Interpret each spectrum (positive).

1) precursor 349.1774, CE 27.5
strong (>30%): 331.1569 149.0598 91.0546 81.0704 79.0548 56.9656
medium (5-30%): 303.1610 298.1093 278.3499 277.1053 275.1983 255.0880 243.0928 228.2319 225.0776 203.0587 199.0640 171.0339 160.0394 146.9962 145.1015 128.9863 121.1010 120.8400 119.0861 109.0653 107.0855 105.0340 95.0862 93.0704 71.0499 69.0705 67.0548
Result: Probably not a sample metabolite as such: calcium adduct ion, CaC14H31NO6+. Estimated probability 0.53.

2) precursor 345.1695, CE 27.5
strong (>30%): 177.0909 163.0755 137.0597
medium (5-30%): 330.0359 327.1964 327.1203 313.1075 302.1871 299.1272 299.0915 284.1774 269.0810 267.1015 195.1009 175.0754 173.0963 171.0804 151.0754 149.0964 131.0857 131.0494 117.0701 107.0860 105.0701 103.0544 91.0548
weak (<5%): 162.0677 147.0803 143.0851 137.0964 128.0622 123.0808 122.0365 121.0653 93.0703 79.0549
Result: Ion C20H25O5+, likely [M+H]+ of C20H24O5; structure open. Estimated probability 0.84.
Peak formulas, by exact mass: 79.0549 C6H7+ | 91.0548 C7H7+ | 93.0703 C7H9+ | 103.0544 C8H7+ | 105.0701 C8H9+ | 107.0860 C8H11+ | 117.0701 C9H9+ | 121.0653 C8H9O+ | 123.0808 C8H11O+ | 131.0494 C9H7O+ | 131.0857 C10H11+ | 137.0597 C8H9O2+ | 137.0964 C9H13O+ | 143.0851 C11H11+ | 147.0803 C10H11O+ | 149.0964 C10H13O+ | 151.0754 C9H11O2+ | 163.0755 C10H11O2+ | 171.0804 C12H11O+ | 173.0963 C12H13O+ | 175.0754 C11H11O2+ | 177.0909 C11H13O2+ | 195.1009 C11H15O3+ | 267.1015 C17H15O3+ loss of C3H10O2 | 299.1272 C18H19O4+ loss of C2H6O

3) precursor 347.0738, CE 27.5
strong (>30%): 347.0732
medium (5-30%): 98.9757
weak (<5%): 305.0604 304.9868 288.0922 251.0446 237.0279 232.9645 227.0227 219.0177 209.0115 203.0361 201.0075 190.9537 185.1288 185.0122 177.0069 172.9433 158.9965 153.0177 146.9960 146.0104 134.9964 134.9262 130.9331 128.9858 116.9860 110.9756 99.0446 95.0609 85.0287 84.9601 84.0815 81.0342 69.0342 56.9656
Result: Fragments with one fitting formula: 99.0446 C5H7O2+, 95.0609 C5H7N2+, 85.0287 C4H5O2+, 84.0815 C5H10N+, 81.0342 C5H5O+, 69.0342 C4H5O+. No formula scored well. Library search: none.

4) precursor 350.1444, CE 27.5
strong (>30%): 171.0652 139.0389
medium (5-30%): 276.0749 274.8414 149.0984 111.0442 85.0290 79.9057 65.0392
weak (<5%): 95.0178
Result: Tentatively COc1ccc(O)c(OC2OC(CO)C(O)C(O)C2O)c1OC or a related isomer (C14H20O9, [M+NH4]+). Estimated probability 0.51.
Peak formulas, by exact mass: 65.0392 C5H5+ | 85.0290 C4H5O2+ | 111.0442 C6H7O2+ | 139.0389 C7H7O3+ | 171.0652 C8H11O4+
Chance of each structure for C14H20O9 [M+NH4]+: Koaburaside, COc1cc(OC2OC(CO)C(O)C(O)C2O)cc(OC)c1O, p=0.23 | Leonuriside A, COc1cc(O)cc(OC)c1OC1OC(CO)C(O)C(O)C1O, p=0.10 | COc1ccc(O)c(OC2OC(CO)C(O)C(O)C2O)c1OC, p=0.05 | other, p=0.62

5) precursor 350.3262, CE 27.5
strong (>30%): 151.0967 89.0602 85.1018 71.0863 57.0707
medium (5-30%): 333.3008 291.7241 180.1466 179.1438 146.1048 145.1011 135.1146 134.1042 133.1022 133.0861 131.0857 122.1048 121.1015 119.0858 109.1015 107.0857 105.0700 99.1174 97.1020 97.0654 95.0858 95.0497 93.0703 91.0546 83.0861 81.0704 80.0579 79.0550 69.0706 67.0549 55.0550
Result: Tentatively 2-[2-(2-tridecoxyethoxy)ethoxy]ethanol, CCCCCCCCCCCCCOCCOCCOCCO or a related isomer (C19H40O4, [M+NH4]+). Likely class: Organooxygen compounds. Estimated probability 0.52.
Peak formulas, by exact mass: 55.0550 C4H7+ | 57.0707 C4H9+ | 67.0549 C5H7+ | 69.0706 C5H9+ | 71.0863 C5H11+ | 79.0550 C6H7+ | 81.0704 C6H9+ | 83.0861 C6H11+ | 85.1018 C6H13+ | 91.0546 C7H7+ | 93.0703 C7H9+ | 95.0497 C6H7O+ | 95.0858 C7H11+ | 97.0654 C6H9O+ | 97.1020 C7H13+ | 99.1174 C7H15+ | 105.0700 C8H9+ | 107.0857 C8H11+ | 109.1015 C8H13+ | 119.0858 C9H11+ | 121.1015 C9H13+ | 133.1022 C10H13+ | 151.0967 C6H15O4+ | 179.1438 C12H19O+ | 333.3008 C19H41O4+ loss of NH3
Chance of each structure for C19H40O4 [M+NH4]+: 2-[2-(2-tridecoxyethoxy)ethoxy]ethanol, CCCCCCCCCCCCCOCCOCCOCCO, p=0.41 | 2-[2-[2-(11-methyldodecoxy)ethoxy]ethoxy]ethanol, CC(C)CCCCCCCCCCOCCOCCOCCO, p=0.04 | other, p=0.55

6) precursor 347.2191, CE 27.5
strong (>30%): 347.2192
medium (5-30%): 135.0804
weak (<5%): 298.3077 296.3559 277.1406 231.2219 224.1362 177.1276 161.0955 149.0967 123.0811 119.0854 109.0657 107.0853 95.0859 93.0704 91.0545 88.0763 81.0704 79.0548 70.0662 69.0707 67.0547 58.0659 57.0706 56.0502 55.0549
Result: Fragments with one fitting formula: 149.0967 C10H13O+, 135.0804 C9H11O+, 123.0811 C8H11O+, 119.0854 C9H11+, 107.0853 C8H11+, 95.0859 C7H11+, 93.0704 C7H9+, 91.0545 C7H7+, 88.0763 C4H10NO+, 81.0704 C6H9+, 79.0548 C6H7+, 67.0547 C5H7+, 57.0706 C4H9+, 56.0502 C3H6N+, 55.0549 C4H7+. No formula scored well. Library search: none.

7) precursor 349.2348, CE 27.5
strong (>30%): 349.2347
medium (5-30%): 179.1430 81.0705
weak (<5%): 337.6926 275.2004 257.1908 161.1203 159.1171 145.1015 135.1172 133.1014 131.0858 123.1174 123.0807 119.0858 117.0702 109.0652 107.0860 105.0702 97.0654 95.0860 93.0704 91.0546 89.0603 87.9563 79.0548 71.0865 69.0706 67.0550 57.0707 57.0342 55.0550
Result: Best ion formula, uncertain: C19H34NaO4+. Estimated probability 0.52.
Peak formulas, by exact mass: 55.0550 C4H7+ | 57.0342 C3H5O+ | 57.0707 C4H9+ | 67.0550 C5H7+ | 69.0706 C5H9+ | 71.0865 C5H11+ | 79.0548 C6H7+ | 81.0705 C6H9+ | 91.0546 C7H7+ | 93.0704 C7H9+ | 95.0860 C7H11+ | 97.0654 C6H9O+ | 105.0702 C8H9+ | 107.0860 C8H11+ | 109.0652 C7H9O+ | 117.0702 C9H9+ | 119.0858 C9H11+ | 123.0807 C8H11O+ | 123.1174 C9H15+ | 131.0858 C10H11+ | 133.1014 C10H13+ | 135.1172 C10H15+ | 145.1015 C11H13+ | 159.1171 C12H15+ | 179.1430 C12H19O+ | 257.1908 C18H25O+ loss of CH9NaO3 | 275.2004 C18H27O2+ loss of CH7NaO2 | 349.2347 C19H34NaO4+ (precursor)

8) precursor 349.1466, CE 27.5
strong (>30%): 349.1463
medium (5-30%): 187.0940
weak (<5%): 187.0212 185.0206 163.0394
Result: Best ion formula, uncertain: C13H26NaO9+. Estimated probability 0.86.
Peak formulas, by exact mass: 163.0394 C9H7O3+ | 187.0212 C5H8NaO6+ | 187.0940 C7H16NaO4+ | 349.1463 C13H26NaO9+ (precursor)
Chance of each structure for C13H26O9 [M+Na]+: COC(CCO)C(OC1OC(CO)C(O)C(O)C1O)C(C)O, p=0.15 | other, p=0.85

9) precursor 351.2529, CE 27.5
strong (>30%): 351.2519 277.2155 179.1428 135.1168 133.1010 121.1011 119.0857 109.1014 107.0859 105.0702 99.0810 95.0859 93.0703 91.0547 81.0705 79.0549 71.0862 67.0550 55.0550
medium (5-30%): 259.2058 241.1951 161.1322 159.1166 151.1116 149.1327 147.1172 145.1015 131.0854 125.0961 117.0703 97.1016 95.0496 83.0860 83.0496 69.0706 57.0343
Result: Tentatively the lipid MG 18:3;O (C21H36O5, [M+H-H2O]+). Estimated probability 0.64.
Peak formulas, by exact mass: 55.0550 C4H7+ | 57.0343 C3H5O+ | 67.0550 C5H7+ | 69.0706 C5H9+ | 71.0862 C5H11+ | 79.0549 C6H7+ | 81.0705 C6H9+ | 83.0496 C5H7O+ | 83.0860 C6H11+ | 91.0547 C7H7+ | 93.0703 C7H9+ | 95.0496 C6H7O+ | 95.0859 C7H11+ | 97.1016 C7H13+ | 99.0810 C6H11O+ | 105.0702 C8H9+ | 107.0859 C8H11+ | 109.1014 C8H13+ | 117.0703 C9H9+ | 119.0857 C9H11+ | 121.1011 C9H13+ | 125.0961 C8H13O+ | 131.0854 C10H11+ | 133.1010 C10H13+ | 135.1168 C10H15+ | 145.1015 C11H13+ | 147.1172 C11H15+ | 149.1327 C11H17+ | 151.1116 C10H15O+ | 159.1166 C12H15+ | 161.1322 C12H17+ | 179.1428 C12H19O+ | 241.1951 C18H25+ | 259.2058 C18H27O+ loss of C3H8O3 | 277.2155 C18H29O2+ loss of C3H6O2 | 351.2519 C21H35O4+ (precursor)

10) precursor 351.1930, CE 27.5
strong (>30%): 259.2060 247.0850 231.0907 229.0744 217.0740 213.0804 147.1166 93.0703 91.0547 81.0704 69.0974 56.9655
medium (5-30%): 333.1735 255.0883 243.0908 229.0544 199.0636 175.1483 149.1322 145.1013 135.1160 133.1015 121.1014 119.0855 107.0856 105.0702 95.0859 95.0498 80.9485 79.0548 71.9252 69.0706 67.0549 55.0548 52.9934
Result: Fragments with one fitting formula: 149.1322 C11H17+, 147.1166 C11H15+, 145.1013 C11H13+, 133.1015 C10H13+, 121.1014 C9H13+, 119.0855 C9H11+, 107.0856 C8H11+, 105.0702 C8H9+, 95.0859 C7H11+, 95.0498 C6H7O+, 93.0703 C7H9+, 91.0547 C7H7+, 81.0704 C6H9+, 79.0548 C6H7+, 69.0706 C5H9+, 67.0549 C5H7+, 55.0548 C4H7+. Often a marker: 91.0547 (benzyl or tropylium); isomers are possible. No formula scored well. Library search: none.

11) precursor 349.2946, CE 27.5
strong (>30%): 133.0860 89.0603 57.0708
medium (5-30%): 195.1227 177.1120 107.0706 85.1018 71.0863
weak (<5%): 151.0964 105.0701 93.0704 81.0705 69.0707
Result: [M+H]+ of C19H40O5; probably 2-[2-[2-(2-undecoxyethoxy)ethoxy]ethoxy]ethanol, CCCCCCCCCCCOCCOCCOCCOCCO or a near isomer. Estimated probability 0.71.
Peak formulas, by exact mass: 57.0708 C4H9+ | 69.0707 C5H9+ | 71.0863 C5H11+ | 81.0705 C6H9+ | 85.1018 C6H13+ | 93.0704 C7H9+ | 105.0701 C8H9+ | 107.0706 C4H11O3+ | 151.0964 C6H15O4+ | 195.1227 C8H19O5+
Chance of each structure for C19H40O5 [M+H]+: 2-[2-[2-(2-undecoxyethoxy)ethoxy]ethoxy]ethanol, CCCCCCCCCCCOCCOCCOCCOCCO, p=0.71 | other, p=0.29

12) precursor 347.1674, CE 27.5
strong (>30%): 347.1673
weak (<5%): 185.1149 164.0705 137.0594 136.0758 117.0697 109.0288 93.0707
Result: Neutral losses: C6H10O5 to 185.1149. Fragments with one fitting formula: 136.0758 C8H10NO+, 117.0697 C9H9+, 109.0288 C6H5O2+. Often a marker: 136.0758 (tyrosine immonium); isomers are possible. No formula scored well. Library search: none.

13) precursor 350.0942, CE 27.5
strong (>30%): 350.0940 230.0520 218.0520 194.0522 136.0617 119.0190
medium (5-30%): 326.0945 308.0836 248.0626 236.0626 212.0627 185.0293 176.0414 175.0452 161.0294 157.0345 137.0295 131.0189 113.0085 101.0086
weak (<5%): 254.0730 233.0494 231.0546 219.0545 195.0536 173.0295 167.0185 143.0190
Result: Neutral losses: C2H2O to 308.0836, C5H8O4 to 218.0520. Fragments with one fitting formula: 136.0617 C5H6N5+. Often a marker: 136.0617 (protonated adenine); isomers are possible. Formula candidates: C10H16N5O9+ 0.30. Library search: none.

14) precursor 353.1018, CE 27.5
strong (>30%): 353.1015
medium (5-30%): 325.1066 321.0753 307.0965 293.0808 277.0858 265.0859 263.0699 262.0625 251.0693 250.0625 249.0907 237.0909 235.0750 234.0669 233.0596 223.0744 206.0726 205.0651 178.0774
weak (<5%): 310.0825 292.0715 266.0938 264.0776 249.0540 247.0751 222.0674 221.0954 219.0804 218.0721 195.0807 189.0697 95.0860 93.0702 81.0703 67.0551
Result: Ion C20H17O6+, likely [M+H]+ of C20H16O6; structure open. Estimated probability 0.77.
Peak formulas, by exact mass: 67.0551 C5H7+ | 81.0703 C6H9+ | 93.0702 C7H9+ | 178.0774 C14H10+• | 189.0697 C15H9+ | 195.0807 C14H11O+ | 205.0651 C15H9O+ | 206.0726 C15H10O+• | 218.0721 C16H10O+• | 219.0804 C16H11O+ | 222.0674 C15H10O2+• | 233.0596 C16H9O2+ | 234.0669 C16H10O2+• | 235.0750 C16H11O2+ | 237.0909 C16H13O2+ | 247.0751 C17H11O2+ | 249.0540 C16H9O3+ | 249.0907 C17H13O2+ | 250.0625 C16H10O3+• | 262.0625 C17H10O3+• | 263.0699 C17H11O3+ loss of C3H6O3 | 264.0776 C17H12O3+• | 265.0859 C17H13O3+ loss of C3H4O3 | 266.0938 C17H14O3+• | 277.0858 C18H13O3+ loss of C2H4O3 | 293.0808 C18H13O4+ loss of C2H4O2 | 307.0965 C19H15O4+ loss of CH2O2 | 321.0753 C19H13O5+ loss of CH4O | 325.1066 C19H17O5+ loss of CO | 353.1015 C20H17O6+ (precursor)

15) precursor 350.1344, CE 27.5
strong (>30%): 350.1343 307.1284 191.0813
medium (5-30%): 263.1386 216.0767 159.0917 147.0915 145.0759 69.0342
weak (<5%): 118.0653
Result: Ion C16H20N3O6+, likely [M+H]+ of C16H19N3O6; structure open. Estimated probability 0.75.
Peak formulas, by exact mass: 69.0342 C4H5O+ | 118.0653 C8H8N+ | 145.0759 C9H9N2+ | 147.0915 C9H11N2+ | 159.0917 C10H11N2+ | 191.0813 C10H11N2O2+ | 216.0767 C11H10N3O2+ | 263.1386 C14H19N2O3+ loss of C2HNO3 | 307.1284 C15H19N2O5+ loss of HNCO | 350.1343 C16H20N3O6+ (precursor)

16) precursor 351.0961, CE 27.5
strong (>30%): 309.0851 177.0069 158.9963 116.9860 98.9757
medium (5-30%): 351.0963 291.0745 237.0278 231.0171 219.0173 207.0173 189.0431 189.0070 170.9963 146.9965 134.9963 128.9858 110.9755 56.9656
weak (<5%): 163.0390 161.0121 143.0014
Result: Probably not a sample metabolite as such: calcium adduct ion, CaC12H23O9+. Estimated probability 0.72.

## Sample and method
Species named by the depositors: Stachyurus yunnanensis
Mass spectrometer: Q Exactive
Project: Reference metabolome of Stachyurus yunnanensis, several tissues, redundant spectra removed
